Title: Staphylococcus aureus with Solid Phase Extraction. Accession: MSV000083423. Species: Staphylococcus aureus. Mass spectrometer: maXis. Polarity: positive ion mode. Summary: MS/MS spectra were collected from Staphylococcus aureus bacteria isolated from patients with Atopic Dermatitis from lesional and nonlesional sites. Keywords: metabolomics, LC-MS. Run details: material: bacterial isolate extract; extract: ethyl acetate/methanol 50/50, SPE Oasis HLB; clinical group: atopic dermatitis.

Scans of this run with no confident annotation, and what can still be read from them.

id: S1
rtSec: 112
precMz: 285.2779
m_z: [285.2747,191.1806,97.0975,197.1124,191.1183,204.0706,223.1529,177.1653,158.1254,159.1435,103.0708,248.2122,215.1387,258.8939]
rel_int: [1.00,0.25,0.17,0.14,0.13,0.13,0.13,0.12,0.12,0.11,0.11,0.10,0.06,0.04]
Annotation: Ion formula probably C18H37O2+. This scan alone may not settle the call. Much of the strong signal is not assigned to this ion.

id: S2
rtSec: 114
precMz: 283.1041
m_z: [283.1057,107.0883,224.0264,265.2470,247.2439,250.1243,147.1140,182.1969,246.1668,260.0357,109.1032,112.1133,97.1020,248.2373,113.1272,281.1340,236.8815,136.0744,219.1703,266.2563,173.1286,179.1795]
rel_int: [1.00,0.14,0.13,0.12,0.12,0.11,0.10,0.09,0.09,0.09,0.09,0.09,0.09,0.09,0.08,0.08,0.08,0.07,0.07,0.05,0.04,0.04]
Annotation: Ion formula C14H16N2NaO3+; adduct and structure open. This ion alone may not settle the call.

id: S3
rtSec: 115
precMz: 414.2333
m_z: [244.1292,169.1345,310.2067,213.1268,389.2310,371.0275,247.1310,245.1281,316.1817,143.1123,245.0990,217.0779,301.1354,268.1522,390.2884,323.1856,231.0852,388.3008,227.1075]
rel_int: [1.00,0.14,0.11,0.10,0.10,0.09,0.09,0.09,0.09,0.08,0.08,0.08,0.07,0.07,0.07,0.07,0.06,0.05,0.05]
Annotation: C18H32N5O6+; most likely C18H31N5O6 as [M+H]+. No structure assigned. Likely class: Polypeptides. This scan alone may not settle the call. (p = 0.89).
Peaks: m/z 310.2067 C11H28N5O5+; m/z 301.1354 C13H21N2O6+; m/z 247.1310 C15H19O3+; m/z 245.0990 C11H17O6+; m/z 244.1292 C10H18N3O4+; m/z 231.0852 C10H15O6+; m/z 227.1075 C15H15O2+; m/z 213.1268 C15H17O+; m/z 169.1345 C9H17N2O+
Possible structures for C18H31N5O6 [M+H]+ (probability): CCC(C)C(NC(=O)CN)C(=O)N1CCCC1C(=O)NC(CCC(N)=O)C(=O)O (in silico), p=12%; CC(C)CC(NC(=O)CN)C(=O)N1CCCC1C(=O)NC(CCC(N)=O)C(=O)O (in silico), p=5%; not listed, p=83%

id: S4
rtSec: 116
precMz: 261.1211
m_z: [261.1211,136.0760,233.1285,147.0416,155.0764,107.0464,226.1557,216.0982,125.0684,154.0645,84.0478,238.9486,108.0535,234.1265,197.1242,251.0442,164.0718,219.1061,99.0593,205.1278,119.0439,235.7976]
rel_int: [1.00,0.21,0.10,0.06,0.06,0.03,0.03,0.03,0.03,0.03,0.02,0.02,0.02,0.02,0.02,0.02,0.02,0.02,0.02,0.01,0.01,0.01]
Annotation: [M+H]+ of C14H16N2O3; a weak lead is cyclo(tyrosyl-prolyl), O=C1NC(Cc2ccc(O)cc2)C(=O)N2CCCC12 or something close to it. Likely class: Carboxylic acids and derivatives. This scan alone may not settle the call. (p = 0.57).
Peaks: m/z 261.1211 C14H17N2O3+ (precursor); m/z 233.1285 C13H17N2O2+ (loss of CO); m/z 164.0718 C9H10NO2+ (loss of C5H7NO); m/z 154.0645 C11H8N+; m/z 136.0760 C8H10NO+; m/z 119.0439 C3H7N2O3+; m/z 107.0464 C2H7N2O3+
Possible structures for C14H16N2O3 [M+H]+ (probability): cyclo(tyrosyl-prolyl), O=C1NC(Cc2ccc(O)cc2)C(=O)N2CCCC12, p=57%; not listed, p=43%

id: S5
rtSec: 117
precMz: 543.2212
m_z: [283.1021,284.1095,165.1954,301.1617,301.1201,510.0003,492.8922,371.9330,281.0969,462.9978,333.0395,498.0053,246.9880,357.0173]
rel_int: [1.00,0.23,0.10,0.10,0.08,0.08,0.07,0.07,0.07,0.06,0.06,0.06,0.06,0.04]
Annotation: Ion formula C28H32N4NaO6+; adduct and structure open. This scan alone may not settle the call. (p = 0.96)

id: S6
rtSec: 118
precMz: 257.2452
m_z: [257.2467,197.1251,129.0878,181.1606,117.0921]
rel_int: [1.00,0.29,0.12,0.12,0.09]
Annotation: Ion formula probably C16H33O2+. This scan alone may not settle the call.

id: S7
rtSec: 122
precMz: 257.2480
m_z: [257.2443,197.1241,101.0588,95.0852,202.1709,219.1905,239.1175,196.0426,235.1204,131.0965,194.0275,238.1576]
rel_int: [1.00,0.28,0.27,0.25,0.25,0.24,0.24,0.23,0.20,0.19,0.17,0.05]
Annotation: Ion formula probably C16H33O2+. This scan alone may not settle the call.

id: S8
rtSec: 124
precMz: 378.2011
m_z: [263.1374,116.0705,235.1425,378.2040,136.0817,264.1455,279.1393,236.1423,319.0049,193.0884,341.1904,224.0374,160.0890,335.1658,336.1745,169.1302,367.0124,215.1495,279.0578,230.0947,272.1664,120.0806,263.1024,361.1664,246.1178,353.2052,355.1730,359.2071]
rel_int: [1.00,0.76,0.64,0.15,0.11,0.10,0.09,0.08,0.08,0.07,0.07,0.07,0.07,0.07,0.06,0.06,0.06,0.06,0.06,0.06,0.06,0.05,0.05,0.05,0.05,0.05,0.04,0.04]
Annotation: Ion formula probably C19H28N3O5+. Likely class: Carboxylic acids and derivatives. (p = 0.57).
Peaks: m/z 378.2040 C19H28N3O5+ (precursor); m/z 272.1664 C17H22NO2+; m/z 263.1374 C14H19N2O3+; m/z 263.1024 C13H15N2O4+; m/z 236.1423 C17H18N+; m/z 235.1425 C13H19N2O2+; m/z 230.0947 C17H12N+; m/z 120.0806 C8H10N+; m/z 116.0705 C5H10NO2+
Possible structures for C19H27N3O5 [M+H]+ (probability): Val-Tyr-Pro, CC(C)C(N)C(=O)NC(Cc1ccc(O)cc1)C(=O)N1CCCC1C(=O)O, p=20%; Tyr-Val-Pro, CC(C)C(NC(=O)C(N)Cc1ccc(O)cc1)C(=O)N1CCCC1C(=O)O, p=7%; CC(CO)C(N)C(=O)NC(Cc1ccccc1)C(=O)N1CCCC1C(=O)O (in silico), p=3%; not listed, p=70%

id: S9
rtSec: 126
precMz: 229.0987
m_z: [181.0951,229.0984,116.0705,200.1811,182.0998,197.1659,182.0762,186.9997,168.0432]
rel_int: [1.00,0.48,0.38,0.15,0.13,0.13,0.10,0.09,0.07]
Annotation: C10H17N2O2S+; most likely C10H16N2O2S as [M+H]+. No structure assigned. (p = 0.74).
Peaks: m/z 229.0984 C10H17N2O2S+ (precursor); m/z 181.0951 C9H13N2O2+ (loss of CH4S); m/z 116.0705 C5H10NO2+
Possible structures for C10H16N2O2S [M+H]+ (probability): cyclo(methionylpropyl), CSCCC1NC(=O)C2CCCN2C1=O, p=46%; not listed, p=54%

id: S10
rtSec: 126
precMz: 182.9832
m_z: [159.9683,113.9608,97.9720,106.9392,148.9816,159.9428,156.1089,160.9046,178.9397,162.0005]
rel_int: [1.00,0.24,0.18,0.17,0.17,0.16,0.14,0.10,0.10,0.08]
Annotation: Likely inorganic or metal-containing ion. (p = 0.80)

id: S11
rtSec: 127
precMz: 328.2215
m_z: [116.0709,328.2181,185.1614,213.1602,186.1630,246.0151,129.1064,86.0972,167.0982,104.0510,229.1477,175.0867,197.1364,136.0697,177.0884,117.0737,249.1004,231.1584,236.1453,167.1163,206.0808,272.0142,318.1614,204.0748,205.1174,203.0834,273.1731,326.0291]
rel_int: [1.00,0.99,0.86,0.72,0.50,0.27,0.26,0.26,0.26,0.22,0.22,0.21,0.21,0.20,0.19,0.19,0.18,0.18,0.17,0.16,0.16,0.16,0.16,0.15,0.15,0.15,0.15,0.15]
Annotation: Ion formula probably C16H30N3O4+. This scan alone may not settle the call.

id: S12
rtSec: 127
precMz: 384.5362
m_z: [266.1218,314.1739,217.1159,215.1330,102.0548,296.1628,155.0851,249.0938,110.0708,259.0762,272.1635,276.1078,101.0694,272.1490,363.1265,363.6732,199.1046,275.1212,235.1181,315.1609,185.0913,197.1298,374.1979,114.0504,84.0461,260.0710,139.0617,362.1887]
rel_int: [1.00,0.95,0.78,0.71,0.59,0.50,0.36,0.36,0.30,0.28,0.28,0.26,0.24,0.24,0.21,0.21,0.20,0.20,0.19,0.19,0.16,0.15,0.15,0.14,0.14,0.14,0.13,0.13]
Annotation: Low-mass fragments fit 102.0548 C4H8NO2+, 101.0694 C4H9N2O+.

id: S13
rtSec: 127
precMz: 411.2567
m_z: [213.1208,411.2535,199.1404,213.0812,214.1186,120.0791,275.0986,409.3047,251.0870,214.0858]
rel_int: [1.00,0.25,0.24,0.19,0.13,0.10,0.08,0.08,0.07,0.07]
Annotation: [M+H]+ of C20H34N4O5; a weak lead is CC(C)C(N)C(=O)NC(C(=O)N1CCCC1C(=O)N1CCCC1C(=O)O)C(C)C or something close to it. Likely class: Polypeptides. This scan alone may not settle the call. (p = 0.66).
Peaks: m/z 214.1186 C9H16N3O3+; m/z 120.0791 C8H10N+
Possible structures for C20H34N4O5 [M+H]+ (probability): CC(C)C(N)C(=O)NC(C(=O)N1CCCC1C(=O)N1CCCC1C(=O)O)C(C)C, p=66%; not listed, p=34%

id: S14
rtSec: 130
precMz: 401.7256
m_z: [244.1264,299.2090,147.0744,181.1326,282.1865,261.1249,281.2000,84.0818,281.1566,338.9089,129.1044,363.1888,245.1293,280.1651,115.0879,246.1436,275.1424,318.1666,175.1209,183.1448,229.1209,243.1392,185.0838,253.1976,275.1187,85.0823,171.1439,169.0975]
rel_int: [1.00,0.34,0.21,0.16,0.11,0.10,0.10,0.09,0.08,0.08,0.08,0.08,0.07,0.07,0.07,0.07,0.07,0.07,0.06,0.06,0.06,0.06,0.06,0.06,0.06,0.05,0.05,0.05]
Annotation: Low-mass fragments fit 147.0744 C5H11N2O3+, 115.0879 C5H11N2O+, 84.0818 C5H10N+.

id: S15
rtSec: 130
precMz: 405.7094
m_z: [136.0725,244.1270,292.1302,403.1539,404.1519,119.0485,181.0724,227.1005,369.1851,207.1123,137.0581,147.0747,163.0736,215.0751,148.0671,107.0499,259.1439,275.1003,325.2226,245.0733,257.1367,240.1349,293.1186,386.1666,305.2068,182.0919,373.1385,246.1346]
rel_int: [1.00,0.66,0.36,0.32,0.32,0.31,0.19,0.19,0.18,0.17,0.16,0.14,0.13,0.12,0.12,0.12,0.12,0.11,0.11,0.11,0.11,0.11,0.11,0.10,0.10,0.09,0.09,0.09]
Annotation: Low-mass fragments fit 147.0747 C5H11N2O3+.

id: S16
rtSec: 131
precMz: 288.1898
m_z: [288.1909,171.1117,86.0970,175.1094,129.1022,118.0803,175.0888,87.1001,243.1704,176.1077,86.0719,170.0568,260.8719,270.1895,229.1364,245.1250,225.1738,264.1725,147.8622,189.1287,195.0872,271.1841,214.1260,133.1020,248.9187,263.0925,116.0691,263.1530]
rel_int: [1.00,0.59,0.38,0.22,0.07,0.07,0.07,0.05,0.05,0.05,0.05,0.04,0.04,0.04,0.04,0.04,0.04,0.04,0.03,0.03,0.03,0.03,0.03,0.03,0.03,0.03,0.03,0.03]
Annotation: C13H26N3O4+; most likely C13H25N3O4 as [M+H]+. No structure assigned. This scan alone may not settle the call. (p = 0.92).
Peaks: m/z 288.1909 C13H26N3O4+ (precursor); m/z 243.1704 C12H23N2O3+ (loss of CH3NO); m/z 176.1077 C11H14NO+; m/z 171.1117 C8H15N2O2+; m/z 133.1020 C10H13+; m/z 129.1022 C6H13N2O+; m/z 116.0691 C5H10NO2+; m/z 86.0970 C5H12N+; m/z 86.0719 C3H8N3+

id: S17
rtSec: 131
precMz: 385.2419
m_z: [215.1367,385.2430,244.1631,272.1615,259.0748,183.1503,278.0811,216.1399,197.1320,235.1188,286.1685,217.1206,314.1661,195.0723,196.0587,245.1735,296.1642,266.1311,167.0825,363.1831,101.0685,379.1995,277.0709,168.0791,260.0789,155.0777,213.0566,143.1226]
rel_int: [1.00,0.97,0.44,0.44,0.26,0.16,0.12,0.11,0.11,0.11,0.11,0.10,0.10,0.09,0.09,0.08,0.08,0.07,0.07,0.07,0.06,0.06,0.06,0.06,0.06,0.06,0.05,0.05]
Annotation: C18H33N4O5+; most likely C18H32N4O5 as [M+H]+. No structure assigned. Likely class: Polypeptides. This scan alone may not settle the call. (p = 0.92).
Peaks: m/z 385.2430 C18H33N4O5+ (precursor); m/z 245.1735 C13H25O4+; m/z 244.1631 C11H22N3O3+; m/z 215.1367 C10H19N2O3+; m/z 197.1320 C15H17+; m/z 196.0587 C9H10NO4+; m/z 195.0723 C4H11N4O5+; m/z 183.1503 C10H19N2O+; m/z 168.0791 C12H10N+; m/z 167.0825 C8H11N2O2+
Possible structures for C18H32N4O5 [M+H]+ (probability): CCC(C)C(N)C(=O)NCC(=O)N1CCCC1C(=O)NC(C(=O)O)C(C)C (in silico), p=6%; CC(C)CC(N)C(=O)NCC(=O)N1CCCC1C(=O)NC(C(=O)O)C(C)C (in silico), p=6%; not listed, p=88%

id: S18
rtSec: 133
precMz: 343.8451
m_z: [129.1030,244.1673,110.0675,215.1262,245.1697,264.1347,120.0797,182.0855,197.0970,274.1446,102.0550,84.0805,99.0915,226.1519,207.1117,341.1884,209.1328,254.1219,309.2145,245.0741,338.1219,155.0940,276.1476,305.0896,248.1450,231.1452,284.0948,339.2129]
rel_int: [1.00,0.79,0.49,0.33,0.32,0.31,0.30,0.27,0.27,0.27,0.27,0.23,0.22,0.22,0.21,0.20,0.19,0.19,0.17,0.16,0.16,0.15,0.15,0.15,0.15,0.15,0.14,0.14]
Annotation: Low-mass fragments fit 102.0550 C4H8NO2+, 99.0915 C5H11N2+, 84.0805 C5H10N+. Possible markers: 84.0805 (lysine or pipecolate immonium).

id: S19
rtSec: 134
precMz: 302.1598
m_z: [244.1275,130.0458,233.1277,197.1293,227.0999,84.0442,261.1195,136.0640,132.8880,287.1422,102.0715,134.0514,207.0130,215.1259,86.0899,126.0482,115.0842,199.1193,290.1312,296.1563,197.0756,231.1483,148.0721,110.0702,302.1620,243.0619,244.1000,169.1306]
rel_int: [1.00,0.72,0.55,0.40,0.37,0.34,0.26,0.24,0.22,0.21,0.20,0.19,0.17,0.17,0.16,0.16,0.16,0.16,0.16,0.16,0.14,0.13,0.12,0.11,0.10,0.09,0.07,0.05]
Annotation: Ion formula probably C14H24NO6+. This scan alone may not settle the call.
